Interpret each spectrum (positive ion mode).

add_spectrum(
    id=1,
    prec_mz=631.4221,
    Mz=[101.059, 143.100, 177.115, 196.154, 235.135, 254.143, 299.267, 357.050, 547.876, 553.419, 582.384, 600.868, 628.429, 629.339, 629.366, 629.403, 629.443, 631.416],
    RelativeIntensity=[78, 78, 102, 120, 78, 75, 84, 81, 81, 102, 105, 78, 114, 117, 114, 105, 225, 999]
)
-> Tentative composition C35H60NaO8+. This ion alone may not settle the call. Retention 323 s.

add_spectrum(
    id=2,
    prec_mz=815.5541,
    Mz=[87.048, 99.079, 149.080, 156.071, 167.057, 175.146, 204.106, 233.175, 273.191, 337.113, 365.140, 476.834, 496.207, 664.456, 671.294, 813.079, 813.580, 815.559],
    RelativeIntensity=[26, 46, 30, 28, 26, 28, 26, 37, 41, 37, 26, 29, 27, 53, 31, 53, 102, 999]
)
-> Tentative composition C46H81NaO8P+. This ion alone may not settle the call. Retention 384 s.

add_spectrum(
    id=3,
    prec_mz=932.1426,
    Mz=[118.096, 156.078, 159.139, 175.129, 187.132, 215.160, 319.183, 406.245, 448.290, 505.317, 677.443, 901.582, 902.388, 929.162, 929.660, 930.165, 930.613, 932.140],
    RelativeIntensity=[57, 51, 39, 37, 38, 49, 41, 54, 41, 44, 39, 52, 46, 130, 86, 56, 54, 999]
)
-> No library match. Formula: undetermined. By mass alone: 118.096 C4H12N3O+. Retention 428 s.

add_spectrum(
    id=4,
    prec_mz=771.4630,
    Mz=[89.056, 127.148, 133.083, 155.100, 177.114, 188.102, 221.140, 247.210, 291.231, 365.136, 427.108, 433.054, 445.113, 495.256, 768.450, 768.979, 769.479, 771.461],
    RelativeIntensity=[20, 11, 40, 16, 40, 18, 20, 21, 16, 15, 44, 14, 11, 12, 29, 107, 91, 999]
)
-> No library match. Formula: undetermined. By mass alone: 127.148 C9H19+. Retention 276 s.

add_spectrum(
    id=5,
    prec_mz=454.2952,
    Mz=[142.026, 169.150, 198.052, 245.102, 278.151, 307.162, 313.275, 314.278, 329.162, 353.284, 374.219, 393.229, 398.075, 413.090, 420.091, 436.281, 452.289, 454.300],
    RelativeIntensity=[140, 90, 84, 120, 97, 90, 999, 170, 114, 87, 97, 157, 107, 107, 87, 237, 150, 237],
    label=["C2H9NO4P+", "", "", "", "C12H25NO4P+", "", "C19H37O3+", "", "", "", "", "", "", "", "", "C21H43NO6P+", "", ""]
)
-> A weak lead: LPE 16:0, C21H44NO7P, [M+H]+. (p = 0.61). Retention 262 s.

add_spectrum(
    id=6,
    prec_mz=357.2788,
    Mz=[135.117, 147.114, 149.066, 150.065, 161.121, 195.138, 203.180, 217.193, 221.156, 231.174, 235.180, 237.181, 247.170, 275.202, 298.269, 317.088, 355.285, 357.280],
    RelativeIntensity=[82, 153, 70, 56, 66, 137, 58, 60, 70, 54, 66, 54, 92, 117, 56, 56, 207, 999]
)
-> The ion is C24H37O2+. A better scan would help confirm this. Retention 218 s.

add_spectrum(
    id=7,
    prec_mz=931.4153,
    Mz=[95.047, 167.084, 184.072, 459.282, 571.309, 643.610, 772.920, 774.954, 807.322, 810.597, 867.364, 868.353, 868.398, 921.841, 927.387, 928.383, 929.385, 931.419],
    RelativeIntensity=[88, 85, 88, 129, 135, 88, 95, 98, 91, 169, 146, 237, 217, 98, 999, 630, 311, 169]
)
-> Tentative composition C44H67O21+. This ion alone may not settle the call. Much of the strong signal is not assigned to this ion. Retention 246 s.

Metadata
Sample origin: Homo sapiens
Mass spectrometer: maXis
Sample: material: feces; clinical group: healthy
Dataset: DrugMetabolism
Accession: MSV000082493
